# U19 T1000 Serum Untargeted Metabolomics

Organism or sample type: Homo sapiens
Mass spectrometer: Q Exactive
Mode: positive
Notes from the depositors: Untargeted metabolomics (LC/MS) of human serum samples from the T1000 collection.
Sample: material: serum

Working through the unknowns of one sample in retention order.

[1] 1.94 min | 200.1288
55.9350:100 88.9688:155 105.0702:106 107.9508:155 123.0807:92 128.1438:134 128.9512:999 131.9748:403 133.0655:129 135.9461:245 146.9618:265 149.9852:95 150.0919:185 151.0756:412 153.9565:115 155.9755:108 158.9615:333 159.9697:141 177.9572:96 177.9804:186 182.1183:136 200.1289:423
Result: Ion formula probably C10H18NO3+. Another ion of the same compound would help confirm this. Some main peaks are unassigned, so the spectrum may be mixed.

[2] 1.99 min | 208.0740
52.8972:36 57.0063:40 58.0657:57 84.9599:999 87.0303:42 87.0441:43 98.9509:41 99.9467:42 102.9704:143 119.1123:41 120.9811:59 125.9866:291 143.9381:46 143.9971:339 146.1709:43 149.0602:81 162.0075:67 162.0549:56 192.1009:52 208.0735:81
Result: Ion formula probably C9H15KNO2+. Another ion of the same compound would help confirm this. Some main peaks are unassigned, so the spectrum may be mixed.

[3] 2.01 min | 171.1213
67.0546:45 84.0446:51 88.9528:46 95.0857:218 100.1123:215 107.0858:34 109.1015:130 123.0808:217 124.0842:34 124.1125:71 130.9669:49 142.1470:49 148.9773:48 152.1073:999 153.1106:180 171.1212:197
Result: Ion formula probably C9H16NO2+. What was isolated is the M+1 isotope of that ion.

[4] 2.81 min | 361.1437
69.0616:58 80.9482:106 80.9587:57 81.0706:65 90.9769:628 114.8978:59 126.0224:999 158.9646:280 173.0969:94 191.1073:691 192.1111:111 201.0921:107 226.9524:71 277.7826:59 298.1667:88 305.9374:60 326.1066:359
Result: Ion C15H25N2O6S+, likely [M+NH4]+ of C15H21NO6S; structure open. This scan alone may not settle the call.
Fragment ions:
  81.0706 C6H9+
  126.0224 C2H8NO3S+
  173.0969 C12H13O+ (C3H12N2O5S lost)
  191.1073 C12H15O2+ (C3H10N2O4S lost)
  201.0921 C13H13O2+ (C2H12N2O4S lost)
  326.1066 C15H20NO5S+ (H2O + NH3 lost)
